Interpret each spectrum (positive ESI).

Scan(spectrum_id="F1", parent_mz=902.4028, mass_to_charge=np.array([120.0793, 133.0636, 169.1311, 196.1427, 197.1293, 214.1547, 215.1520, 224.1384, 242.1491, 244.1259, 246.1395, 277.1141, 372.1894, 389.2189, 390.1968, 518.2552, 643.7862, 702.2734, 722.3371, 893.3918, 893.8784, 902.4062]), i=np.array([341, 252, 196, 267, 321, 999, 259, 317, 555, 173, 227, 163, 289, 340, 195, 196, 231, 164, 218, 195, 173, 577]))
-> Mass differences fit C6H12O6 to 722.3371. Formula: undetermined. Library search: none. RT = 4.6 min

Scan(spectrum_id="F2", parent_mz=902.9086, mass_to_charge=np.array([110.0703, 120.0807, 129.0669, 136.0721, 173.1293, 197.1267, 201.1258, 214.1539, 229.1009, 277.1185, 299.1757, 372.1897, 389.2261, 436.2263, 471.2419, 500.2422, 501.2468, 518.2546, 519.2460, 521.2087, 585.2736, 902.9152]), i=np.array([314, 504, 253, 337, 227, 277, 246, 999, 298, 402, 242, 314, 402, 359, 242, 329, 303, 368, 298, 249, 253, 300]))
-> Fragments with one fitting formula: 120.0807 C8H10N+, 110.0703 C5H8N3+. Formula: undetermined. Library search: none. RT = 4.6 min

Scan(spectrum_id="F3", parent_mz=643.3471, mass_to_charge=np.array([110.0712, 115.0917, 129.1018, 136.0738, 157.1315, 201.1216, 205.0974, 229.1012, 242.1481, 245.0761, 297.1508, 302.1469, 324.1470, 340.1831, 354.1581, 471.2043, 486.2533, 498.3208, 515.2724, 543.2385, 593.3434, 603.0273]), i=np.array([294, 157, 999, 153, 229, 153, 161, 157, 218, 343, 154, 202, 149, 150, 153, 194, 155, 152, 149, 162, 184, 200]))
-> Formula: undetermined. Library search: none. RT = 4.7 min

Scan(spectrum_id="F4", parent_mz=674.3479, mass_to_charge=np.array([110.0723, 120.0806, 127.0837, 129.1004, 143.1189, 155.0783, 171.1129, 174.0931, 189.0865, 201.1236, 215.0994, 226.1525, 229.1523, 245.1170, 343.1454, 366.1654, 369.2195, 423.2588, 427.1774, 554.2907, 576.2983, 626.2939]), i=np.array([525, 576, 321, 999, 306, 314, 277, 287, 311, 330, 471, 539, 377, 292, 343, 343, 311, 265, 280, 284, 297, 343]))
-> Fragments with one fitting formula: 120.0806 C8H10N+. Formula: undetermined. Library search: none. RT = 4.7 min

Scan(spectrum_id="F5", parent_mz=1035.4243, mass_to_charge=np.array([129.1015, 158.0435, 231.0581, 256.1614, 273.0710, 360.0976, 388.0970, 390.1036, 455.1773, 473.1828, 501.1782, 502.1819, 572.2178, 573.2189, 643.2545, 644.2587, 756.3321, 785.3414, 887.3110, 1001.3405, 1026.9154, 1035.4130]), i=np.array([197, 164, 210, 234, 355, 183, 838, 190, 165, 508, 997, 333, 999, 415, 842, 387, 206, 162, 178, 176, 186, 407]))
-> Formula: undetermined. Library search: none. RT = 4.8 min

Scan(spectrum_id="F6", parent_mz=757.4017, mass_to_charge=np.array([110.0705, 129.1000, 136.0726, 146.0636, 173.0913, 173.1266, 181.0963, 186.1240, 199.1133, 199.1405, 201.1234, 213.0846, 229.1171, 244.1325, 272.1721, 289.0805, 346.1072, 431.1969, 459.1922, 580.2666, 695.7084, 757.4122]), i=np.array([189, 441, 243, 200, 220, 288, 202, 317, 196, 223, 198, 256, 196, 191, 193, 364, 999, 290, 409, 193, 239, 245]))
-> Fragments with one fitting formula: 173.0913 C7H13N2O3+, 110.0705 C5H8N3+. Formula: undetermined. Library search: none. RT = 4.8 min

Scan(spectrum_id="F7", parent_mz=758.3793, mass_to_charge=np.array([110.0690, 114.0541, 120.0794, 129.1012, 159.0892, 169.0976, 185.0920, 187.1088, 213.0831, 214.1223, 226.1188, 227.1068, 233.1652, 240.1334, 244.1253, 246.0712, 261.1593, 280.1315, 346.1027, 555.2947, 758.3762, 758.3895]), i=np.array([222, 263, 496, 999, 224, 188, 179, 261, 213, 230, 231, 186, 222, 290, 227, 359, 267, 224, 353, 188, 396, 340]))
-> Fragments with one fitting formula: 114.0541 C5H8NO2+. Formula: undetermined. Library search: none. RT = 4.8 min

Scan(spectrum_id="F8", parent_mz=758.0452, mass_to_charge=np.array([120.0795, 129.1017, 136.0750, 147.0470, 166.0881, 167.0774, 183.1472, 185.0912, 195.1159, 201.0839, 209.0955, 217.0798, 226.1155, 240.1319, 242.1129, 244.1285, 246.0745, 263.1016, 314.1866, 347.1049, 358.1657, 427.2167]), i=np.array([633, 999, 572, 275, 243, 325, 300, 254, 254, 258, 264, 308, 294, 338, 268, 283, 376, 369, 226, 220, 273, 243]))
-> Fragments with one fitting formula: 120.0795 C8H10N+. Formula: undetermined. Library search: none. RT = 4.8 min

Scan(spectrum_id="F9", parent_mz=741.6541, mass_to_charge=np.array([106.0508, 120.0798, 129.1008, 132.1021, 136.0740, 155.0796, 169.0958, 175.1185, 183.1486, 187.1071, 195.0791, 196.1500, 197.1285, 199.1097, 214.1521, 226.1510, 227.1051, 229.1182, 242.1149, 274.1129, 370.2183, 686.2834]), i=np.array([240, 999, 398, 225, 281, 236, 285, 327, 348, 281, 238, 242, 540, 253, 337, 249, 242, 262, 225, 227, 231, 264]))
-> Fragments with one fitting formula: 132.1021 C6H14NO2+, 120.0798 C8H10N+. Formula: undetermined. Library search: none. RT = 4.9 min

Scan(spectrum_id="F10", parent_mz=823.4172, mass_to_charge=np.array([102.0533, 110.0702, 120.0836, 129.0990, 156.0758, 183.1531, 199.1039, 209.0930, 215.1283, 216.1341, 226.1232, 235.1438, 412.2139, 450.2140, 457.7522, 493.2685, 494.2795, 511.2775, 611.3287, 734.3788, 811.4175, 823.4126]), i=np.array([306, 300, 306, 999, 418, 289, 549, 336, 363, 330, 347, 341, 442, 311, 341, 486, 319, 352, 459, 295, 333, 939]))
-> Fragments with one fitting formula: 156.0758 C6H10N3O2+, 110.0702 C5H8N3+. Formula: undetermined. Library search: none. RT = 5.0 min

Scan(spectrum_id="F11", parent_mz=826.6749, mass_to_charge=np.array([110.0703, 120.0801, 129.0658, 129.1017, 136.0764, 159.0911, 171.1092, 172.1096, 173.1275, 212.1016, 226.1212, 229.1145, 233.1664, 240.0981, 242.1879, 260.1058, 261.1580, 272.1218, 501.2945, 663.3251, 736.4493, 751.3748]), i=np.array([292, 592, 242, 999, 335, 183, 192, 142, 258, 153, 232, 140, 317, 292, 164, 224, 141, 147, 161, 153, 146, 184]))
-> Fragments with one fitting formula: 159.0911 C10H11N2+, 120.0801 C8H10N+, 110.0703 C5H8N3+. Formula: undetermined. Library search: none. RT = 5.3 min

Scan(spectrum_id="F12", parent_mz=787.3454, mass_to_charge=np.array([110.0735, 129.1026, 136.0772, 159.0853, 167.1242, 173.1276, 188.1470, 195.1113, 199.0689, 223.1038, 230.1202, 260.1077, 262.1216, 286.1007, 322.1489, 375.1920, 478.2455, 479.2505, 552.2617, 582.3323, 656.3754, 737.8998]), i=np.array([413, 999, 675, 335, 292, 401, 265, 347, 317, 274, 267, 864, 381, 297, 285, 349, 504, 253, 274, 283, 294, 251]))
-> Formula: undetermined. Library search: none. RT = 5.4 min

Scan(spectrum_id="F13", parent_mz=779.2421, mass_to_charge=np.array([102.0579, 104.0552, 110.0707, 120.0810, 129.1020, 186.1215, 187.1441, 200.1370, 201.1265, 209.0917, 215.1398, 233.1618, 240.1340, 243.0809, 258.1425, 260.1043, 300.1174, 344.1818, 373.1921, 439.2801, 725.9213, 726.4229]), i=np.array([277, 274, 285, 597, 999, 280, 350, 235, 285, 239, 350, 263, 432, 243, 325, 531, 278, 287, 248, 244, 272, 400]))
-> Fragments with one fitting formula: 120.0810 C8H10N+. Formula: undetermined. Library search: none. RT = 5.5 min

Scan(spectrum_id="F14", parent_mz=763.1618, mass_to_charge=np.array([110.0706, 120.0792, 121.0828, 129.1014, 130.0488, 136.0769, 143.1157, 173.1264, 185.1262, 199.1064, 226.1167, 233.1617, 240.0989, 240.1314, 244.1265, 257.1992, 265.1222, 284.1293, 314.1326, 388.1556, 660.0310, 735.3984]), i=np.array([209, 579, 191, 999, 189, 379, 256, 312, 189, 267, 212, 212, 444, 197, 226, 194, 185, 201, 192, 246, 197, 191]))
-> Fragments with one fitting formula: 130.0488 C5H8NO3+, 110.0706 C5H8N3+. Formula: undetermined. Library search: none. RT = 5.5 min

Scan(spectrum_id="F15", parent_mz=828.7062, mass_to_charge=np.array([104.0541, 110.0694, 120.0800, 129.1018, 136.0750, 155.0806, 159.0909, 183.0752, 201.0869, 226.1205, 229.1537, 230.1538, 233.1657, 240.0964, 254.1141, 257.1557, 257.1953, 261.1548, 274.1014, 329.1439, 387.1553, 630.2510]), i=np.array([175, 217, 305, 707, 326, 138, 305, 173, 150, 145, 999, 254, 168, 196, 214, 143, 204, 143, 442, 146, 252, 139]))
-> Best ion formula, uncertain: C52H94NO6+. Much of the strong signal is not assigned to this ion. RT = 5.6 min

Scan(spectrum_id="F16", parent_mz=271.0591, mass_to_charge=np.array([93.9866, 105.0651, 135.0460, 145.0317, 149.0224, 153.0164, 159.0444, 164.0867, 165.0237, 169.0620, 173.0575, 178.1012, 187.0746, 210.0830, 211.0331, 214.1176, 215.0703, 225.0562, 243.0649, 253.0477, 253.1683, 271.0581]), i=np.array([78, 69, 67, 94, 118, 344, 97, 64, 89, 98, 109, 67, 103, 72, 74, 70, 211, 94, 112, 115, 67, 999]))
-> Composition C15H11O5+; not identified further. RT = 5.6 min

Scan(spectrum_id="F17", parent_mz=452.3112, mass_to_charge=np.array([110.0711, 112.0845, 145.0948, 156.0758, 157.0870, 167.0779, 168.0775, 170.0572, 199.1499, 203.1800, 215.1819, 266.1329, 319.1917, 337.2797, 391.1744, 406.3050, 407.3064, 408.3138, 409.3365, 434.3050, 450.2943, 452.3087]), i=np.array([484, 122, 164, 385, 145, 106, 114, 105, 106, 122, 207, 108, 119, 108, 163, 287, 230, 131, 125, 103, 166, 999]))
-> Likely formula C24H41N3O5 ([M+H]+, ion C24H42N3O5+). RT = 5.6 min

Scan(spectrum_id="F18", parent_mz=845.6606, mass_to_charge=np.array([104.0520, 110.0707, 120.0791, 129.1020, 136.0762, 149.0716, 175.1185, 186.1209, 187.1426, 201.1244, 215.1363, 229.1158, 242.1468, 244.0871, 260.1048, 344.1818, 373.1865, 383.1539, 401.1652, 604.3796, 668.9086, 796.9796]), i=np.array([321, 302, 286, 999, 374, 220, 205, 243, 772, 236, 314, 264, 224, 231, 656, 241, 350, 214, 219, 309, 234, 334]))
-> Fragments with one fitting formula: 136.0762 C8H10NO+. Formula: undetermined. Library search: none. RT = 5.6 min

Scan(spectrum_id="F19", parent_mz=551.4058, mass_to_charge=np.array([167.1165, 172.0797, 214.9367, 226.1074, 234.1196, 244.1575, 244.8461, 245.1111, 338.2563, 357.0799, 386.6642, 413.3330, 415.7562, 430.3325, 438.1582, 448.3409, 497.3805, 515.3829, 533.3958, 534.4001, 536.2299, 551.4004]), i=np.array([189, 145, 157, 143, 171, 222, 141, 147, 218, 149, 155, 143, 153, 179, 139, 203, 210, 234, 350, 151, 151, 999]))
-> Best ion formula, uncertain: C31H55N2O6+. This scan alone may not settle the call. RT = 5.6 min

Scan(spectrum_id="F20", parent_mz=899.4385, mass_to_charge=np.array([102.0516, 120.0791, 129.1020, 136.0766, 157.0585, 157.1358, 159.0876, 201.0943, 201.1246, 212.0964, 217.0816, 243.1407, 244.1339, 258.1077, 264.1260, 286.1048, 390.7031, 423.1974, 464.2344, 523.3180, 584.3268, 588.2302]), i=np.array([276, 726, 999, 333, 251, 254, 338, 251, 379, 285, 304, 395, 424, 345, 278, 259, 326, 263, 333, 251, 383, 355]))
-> Formula: undetermined. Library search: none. RT = 5.7 min

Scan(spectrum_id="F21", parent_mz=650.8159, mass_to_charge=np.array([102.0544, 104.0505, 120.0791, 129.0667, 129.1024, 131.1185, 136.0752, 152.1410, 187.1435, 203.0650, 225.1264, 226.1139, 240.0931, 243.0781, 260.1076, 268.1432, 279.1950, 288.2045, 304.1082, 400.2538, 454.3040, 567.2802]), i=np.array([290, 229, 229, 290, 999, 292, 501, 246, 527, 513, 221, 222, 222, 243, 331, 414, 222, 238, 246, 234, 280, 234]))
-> Fragments with one fitting formula: 102.0544 C4H8NO2+. Formula: undetermined. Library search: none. RT = 5.7 min

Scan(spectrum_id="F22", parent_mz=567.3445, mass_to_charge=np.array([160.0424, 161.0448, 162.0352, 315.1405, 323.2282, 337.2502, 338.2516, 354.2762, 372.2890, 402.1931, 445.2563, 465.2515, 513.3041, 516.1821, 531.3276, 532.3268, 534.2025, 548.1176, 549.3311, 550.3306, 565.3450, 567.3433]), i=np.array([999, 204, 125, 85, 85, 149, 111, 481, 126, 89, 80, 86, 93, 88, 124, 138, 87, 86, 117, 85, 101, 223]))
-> Formula: undetermined. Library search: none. RT = 5.8 min

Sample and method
Organism: Mus musculus
Instrument: maXis
Preparation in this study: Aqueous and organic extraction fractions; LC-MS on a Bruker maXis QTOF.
Run details: extract: aqueous
Data set: Mouse dataset
MassIVE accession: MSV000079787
